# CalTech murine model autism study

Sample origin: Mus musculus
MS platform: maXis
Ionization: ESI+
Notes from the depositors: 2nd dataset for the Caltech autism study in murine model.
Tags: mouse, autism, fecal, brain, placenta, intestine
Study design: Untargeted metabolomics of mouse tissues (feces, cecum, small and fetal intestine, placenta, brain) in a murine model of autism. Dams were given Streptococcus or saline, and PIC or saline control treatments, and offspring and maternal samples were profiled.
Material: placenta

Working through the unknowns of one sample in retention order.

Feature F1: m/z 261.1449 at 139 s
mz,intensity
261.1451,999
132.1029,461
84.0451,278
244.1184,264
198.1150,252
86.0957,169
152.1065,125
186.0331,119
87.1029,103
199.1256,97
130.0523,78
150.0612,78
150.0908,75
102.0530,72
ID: Likely formula C11H20N2O5 ([M+H]+, ion C11H21N2O5+).

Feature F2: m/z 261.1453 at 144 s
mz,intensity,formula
261.1445,999,precursor
132.1022,381,C6H14NO2+
86.0985,192,
244.1182,124,C11H18NO5+ (loss of NH3)
198.1164,90,
84.0453,59,C4H6NO+
130.0495,43,C5H8NO3+
132.0761,31,
243.1286,28,
152.1045,26,
245.0933,23,
244.0609,21,
87.0946,18,
113.0256,17,
ID: [M+H]+ of C11H20N2O5; a weak lead is gamma-Glutamylleucine, CC(C)CC(NC(=O)CCC(N)C(=O)O)C(=O)O or something close to it. Class: Carboxylic acids and derivatives. This scan alone may not settle the call.
Chance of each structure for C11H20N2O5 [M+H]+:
- gamma-Glutamylleucine, CC(C)CC(NC(=O)CCC(N)C(=O)O)C(=O)O, p=34%
- gamma-Glu-Ile, CCC(C)C(NC(=O)CCC(N)C(=O)O)C(=O)O, p=18%
- 2-[[(4S)-4-amino-4-carboxybutanoyl]amino]hexanoic acid, CCCCC(NC(=O)CCC(N)C(=O)O)C(=O)O, p=7%
- Glu-Leu, CC(C)CC(NC(=O)C(N)CCC(=O)O)C(=O)O, p=5%
- none of these, p=36%

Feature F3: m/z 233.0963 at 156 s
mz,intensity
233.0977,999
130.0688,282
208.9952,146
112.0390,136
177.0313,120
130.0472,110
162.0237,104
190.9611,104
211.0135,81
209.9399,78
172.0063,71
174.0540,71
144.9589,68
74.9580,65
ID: Ion formula probably C9H17N2O3S+. The call may need more than this one scan.

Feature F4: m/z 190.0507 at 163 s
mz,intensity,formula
190.0506,999,precursor
162.0563,734,C9H8NO2+ (loss of CO)
144.0410,76,
173.0621,75,
164.9864,49,
145.0532,45,
89.0253,39,
101.0415,39,
167.9788,26,
144.0858,21,
ID: [M+H]+ of C10H7NO3, probably Kynurenic acid, O=C(O)c1cc(=O)c2ccccc2[nH]1. Class: Quinolines and derivatives. This scan alone may not settle the call.
Chance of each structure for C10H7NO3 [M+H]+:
- Kynurenic acid, O=C(O)c1cc(=O)c2ccccc2[nH]1, p=73%
- 8-hydroxy-2-quinolinecarboxylic acid, O=C(O)c1ccc2cccc(O)c2n1, p=5%
- none of these, p=22%

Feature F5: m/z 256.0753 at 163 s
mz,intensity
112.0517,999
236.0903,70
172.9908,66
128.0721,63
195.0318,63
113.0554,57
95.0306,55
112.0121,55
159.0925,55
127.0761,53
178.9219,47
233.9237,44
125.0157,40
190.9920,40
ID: Small ions: 159.0925 C10H11N2+, 128.0721 C6H10NO2+, 127.0761 C7H11O2+. Formula candidates: C10H14N3O3S+ 0.17.

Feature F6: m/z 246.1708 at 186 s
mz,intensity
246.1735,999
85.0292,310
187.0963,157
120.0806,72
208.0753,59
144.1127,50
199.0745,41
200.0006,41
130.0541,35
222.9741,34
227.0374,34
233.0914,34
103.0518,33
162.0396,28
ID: Small ions: 85.0292 C4H5O2+. Formula candidates: C12H24NO4+ 0.19.

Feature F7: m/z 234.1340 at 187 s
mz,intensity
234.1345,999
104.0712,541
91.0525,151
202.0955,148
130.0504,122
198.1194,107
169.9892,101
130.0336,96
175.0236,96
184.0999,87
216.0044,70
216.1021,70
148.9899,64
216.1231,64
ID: Likely formula C10H19NO5 ([M+H]+, ion C10H20NO5+).

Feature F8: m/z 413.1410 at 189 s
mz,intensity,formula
281.1030,999,
136.0608,599,C4H10NO4+
213.1241,334,C10H17N2O3+
162.0423,265,C6H4N5O+
325.8569,169,
336.0882,169,
338.7648,137,
205.9712,134,
113.0712,131,C5H9N2O+
409.1785,131,
406.7091,119,
136.0397,115,C7H6NO2+
151.0436,115,
373.9553,115,
ID: [M+H]+ of C15H20N6O8; best candidate, uncertain: N6-Threonylcarbamoyladenosine, CC(O)C(NC(=O)Nc1ncnc2c1ncn2C1OC(CO)C(O)C1O)C(=O)O. Class: Purine nucleosides.
Chance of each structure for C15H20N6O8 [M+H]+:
- N6-Threonylcarbamoyladenosine, CC(O)C(NC(=O)Nc1ncnc2c1ncn2C1OC(CO)C(O)C1O)C(=O)O, p=51%
- none of these, p=49%

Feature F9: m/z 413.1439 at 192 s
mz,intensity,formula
281.1002,999,C10H13N6O4+
136.0630,939,C5H6N5+
162.0404,638,C5H8NO5+
282.0992,174,
413.1476,119,precursor
120.0658,90,C4H10NO3+
137.0716,83,C7H9N2O+
120.0797,81,
116.0724,78,
129.1028,61,C6H13N2O+
403.8031,60,
123.9569,55,
175.0676,50,
283.1113,49,
ID: [M+H]+ of C15H20N6O8; best candidate, uncertain: N6-Threonylcarbamoyladenosine, CC(O)C(NC(=O)Nc1ncnc2c1ncn2C1OC(CO)C(O)C1O)C(=O)O. Class: Purine nucleosides.
Chance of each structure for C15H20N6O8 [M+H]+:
- N6-Threonylcarbamoyladenosine, CC(O)C(NC(=O)Nc1ncnc2c1ncn2C1OC(CO)C(O)C1O)C(=O)O, p=52%
- none of these, p=48%

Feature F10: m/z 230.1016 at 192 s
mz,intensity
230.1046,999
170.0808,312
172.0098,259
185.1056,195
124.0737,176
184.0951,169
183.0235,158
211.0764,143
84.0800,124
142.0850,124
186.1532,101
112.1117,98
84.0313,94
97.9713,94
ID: Losses from the precursor: C2H4O2 to 170.0808. Small ions: 112.1117 C7H14N+.

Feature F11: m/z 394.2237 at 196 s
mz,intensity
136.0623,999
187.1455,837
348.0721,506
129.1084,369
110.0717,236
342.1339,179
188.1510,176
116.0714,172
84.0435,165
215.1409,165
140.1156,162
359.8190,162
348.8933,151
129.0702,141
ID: Small ions: 129.0702 C10H9+, 116.0714 C5H10NO2+.

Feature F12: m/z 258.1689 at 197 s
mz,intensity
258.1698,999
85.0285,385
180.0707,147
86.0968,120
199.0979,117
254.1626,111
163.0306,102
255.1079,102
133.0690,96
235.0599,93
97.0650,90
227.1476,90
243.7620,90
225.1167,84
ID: Ion formula probably C13H24NO4+. This scan alone may not settle the call.

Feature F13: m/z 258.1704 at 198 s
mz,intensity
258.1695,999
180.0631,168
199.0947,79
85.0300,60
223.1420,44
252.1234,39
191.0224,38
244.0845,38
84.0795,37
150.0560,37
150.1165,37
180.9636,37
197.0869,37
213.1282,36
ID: Ion formula probably C13H24NO4+. This scan alone may not settle the call.

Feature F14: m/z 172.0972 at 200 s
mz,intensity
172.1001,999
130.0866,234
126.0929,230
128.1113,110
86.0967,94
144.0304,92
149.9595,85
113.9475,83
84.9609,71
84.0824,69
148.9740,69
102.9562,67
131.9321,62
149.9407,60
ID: Losses from the precursor: C2H2O to 130.0866, CH2O2 to 126.0929, C3H2O3 to 86.0967. Small ions: 126.0929 C7H12NO+, 86.0967 C5H12N+. Commonly read as 86.0967 (leucine or isoleucine immonium), though other structures fit.

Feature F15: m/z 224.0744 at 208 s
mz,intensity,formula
224.0747,999,precursor
135.0264,440,C8H7S+ (loss of C3H7NO2)
159.9701,131,
105.0005,98,C3H5O2S+
120.0654,54,
207.1146,52,
200.0525,46,
141.8685,43,
86.9936,35,
110.0267,34,C2H8NO2S+
137.0216,34,
191.9482,34,
207.0399,31,
177.9971,30,
ID: Ion formula C11H14NO2S+; adduct and structure open. Class: Carboxylic acids and derivatives. This scan alone may not settle the call.

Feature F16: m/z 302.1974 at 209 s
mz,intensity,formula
302.1992,999,precursor
99.0815,166,C6H11O+
81.0709,121,C6H9+
85.0286,69,C4H5O2+
243.1261,39,
85.0163,34,
141.0891,23,
300.1419,23,
122.0225,22,
230.9622,18,
269.2776,18,
194.1153,17,
210.0327,17,
124.0897,16,
ID: Ion formula probably C15H28NO5+.

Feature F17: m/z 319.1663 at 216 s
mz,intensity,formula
319.1659,999,precursor
130.0661,256,C9H8N+
85.0295,130,C4H5O2+
176.0711,76,C10H10NO2+
260.0913,38,C14H14NO4+ (loss of C3H9N)
131.0683,14,
144.1012,10,
177.0654,8,
230.2897,7,
83.0527,7,
192.0984,7,
235.1237,7,
86.0323,6,
89.0601,6,
ID: [M+H]+ of C17H22N2O4; best candidate, uncertain: C[N+](C)(C)CC(CC(=O)[O-])OC(=O)Cc1c[nH]c2ccccc12. Class: Indoles and derivatives.
Chance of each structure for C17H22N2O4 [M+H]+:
- C[N+](C)(C)CC(CC(=O)[O-])OC(=O)Cc1c[nH]c2ccccc12, p=63%
- none of these, p=37%

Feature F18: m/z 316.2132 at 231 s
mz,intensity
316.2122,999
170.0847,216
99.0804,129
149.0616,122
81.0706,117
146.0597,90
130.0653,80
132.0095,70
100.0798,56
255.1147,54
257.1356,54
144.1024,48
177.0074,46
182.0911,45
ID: Ion formula probably C16H30NO5+. This scan alone may not settle the call.

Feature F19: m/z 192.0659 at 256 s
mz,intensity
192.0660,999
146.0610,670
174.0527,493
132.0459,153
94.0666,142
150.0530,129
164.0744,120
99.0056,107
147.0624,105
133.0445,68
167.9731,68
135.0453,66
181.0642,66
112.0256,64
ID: Ion formula C10H10NO3+; adduct and structure open. This scan alone may not settle the call.

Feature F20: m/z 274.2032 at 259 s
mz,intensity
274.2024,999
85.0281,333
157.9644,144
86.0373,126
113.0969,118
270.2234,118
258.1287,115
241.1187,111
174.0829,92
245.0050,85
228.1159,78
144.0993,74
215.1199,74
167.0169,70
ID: Ion formula probably C14H28NO4+. This scan alone may not settle the call.

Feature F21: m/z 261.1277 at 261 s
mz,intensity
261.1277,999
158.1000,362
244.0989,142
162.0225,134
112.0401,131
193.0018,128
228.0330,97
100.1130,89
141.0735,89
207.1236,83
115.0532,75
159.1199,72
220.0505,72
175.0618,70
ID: Small ions: 112.0401 C5H6NO2+, 100.1130 C6H14N+.

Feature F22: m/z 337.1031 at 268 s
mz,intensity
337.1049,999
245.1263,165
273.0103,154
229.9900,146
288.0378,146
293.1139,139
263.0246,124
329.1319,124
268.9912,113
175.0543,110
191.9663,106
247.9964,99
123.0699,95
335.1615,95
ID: Losses from the precursor: CO2 to 293.1139.

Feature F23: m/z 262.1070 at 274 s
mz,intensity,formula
216.1017,999,C13H14NO2+ (loss of CH2O2)
173.0882,119,
262.1092,105,precursor
155.0766,93,
217.1024,73,
174.0909,61,
143.0398,45,
198.0892,45,
174.9999,43,
246.9758,43,
170.0950,39,
216.9674,38,
124.0389,37,
128.9940,36,
ID: Ion formula probably C14H16NO4+.

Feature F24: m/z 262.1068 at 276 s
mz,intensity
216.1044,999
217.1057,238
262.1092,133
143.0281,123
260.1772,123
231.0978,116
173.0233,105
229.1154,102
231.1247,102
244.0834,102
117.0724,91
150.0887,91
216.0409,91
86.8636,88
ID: Ion formula probably C14H16NO4+. This scan alone may not settle the call.

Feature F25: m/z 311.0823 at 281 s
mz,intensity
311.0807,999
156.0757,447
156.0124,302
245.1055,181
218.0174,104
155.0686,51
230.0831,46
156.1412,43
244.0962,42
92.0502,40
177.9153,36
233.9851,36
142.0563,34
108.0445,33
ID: Ion formula C12H15N4O4S+; adduct and structure open.

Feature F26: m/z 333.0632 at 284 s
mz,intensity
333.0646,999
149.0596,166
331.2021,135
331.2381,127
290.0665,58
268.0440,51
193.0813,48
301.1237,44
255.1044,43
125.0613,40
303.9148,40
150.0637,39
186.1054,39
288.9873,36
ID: Ion formula C12H14N4NaO4S+; adduct and structure open. This ion alone may not settle the call.

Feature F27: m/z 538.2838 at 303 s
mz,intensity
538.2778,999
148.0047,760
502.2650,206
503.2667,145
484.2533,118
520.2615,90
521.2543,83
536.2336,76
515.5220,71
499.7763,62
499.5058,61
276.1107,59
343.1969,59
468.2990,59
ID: Losses from the precursor: 2 H2O to 502.2650, 3 H2O to 484.2533. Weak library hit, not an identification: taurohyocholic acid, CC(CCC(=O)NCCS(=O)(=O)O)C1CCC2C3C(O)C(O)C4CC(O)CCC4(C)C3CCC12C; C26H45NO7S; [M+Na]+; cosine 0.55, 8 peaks.

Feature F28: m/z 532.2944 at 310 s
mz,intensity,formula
478.2633,999,C26H40NO5S+ (loss of 3 H2O)
496.2714,414,
479.2669,288,
126.0232,203,C2H8NO3S+
514.2784,122,
307.2426,111,C23H31+
460.2521,98,C26H38NO4S+ (loss of H8O4)
335.2364,80,C24H31O+
224.0625,75,
253.1953,61,C19H25+
497.2762,58,
532.2919,56,precursor
171.1186,55,C13H15+
480.2551,55,
ID: [M+H]+ of C26H45NO8S; a weak lead is CC(CC(O)C(=O)NCCS(=O)(=O)O)C1CCC2C3C(O)CC4CC(O)CCC4(C)C3CC(O)C12C or something close to it. Class: Steroids and steroid derivatives.
Chance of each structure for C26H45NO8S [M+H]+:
- CC(CC(O)C(=O)NCCS(=O)(=O)O)C1CCC2C3C(O)CC4CC(O)CCC4(C)C3CC(O)C12C, p=18%
- CC(CC(O)C(=O)NCCS(=O)(=O)O)C1CC(O)C2C3C(O)CC4CC(O)CCC4(C)C3CCC12C, p=3%
- none of these, p=79%

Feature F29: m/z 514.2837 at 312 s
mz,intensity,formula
496.2744,999,C26H42NO6S+ (loss of H2O)
126.0233,446,C2H8NO3S+
478.2624,401,C26H40NO5S+ (loss of 2 H2O)
514.2796,326,precursor
497.2766,276,
498.2698,145,C26H42O7S+•
460.2441,137,
353.2529,118,
335.2394,108,C24H31O+
197.1368,92,C12H21S+
480.2759,90,
314.1445,89,C15H24NO4S+
336.2479,80,
461.2511,73,
ID: Likely formula C26H43NO7S ([M+H]+, ion C26H44NO7S+). Class: Steroids and steroid derivatives.
Chance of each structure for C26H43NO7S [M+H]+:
- 7-oxo-taurodeoxycholate, CC(CCC(=O)NCCS(=O)(=O)O)C1CCC2C3C(=O)CC4CC(O)CCC4(C)C3CC(O)C12C, p=32%
- CC(CCC(=O)NCCS(=O)(=O)O)C1CCC2C3C(O)CC4CC(O)CCC4(C)C3CC(=O)C12C, p=5%
- none of these, p=63%
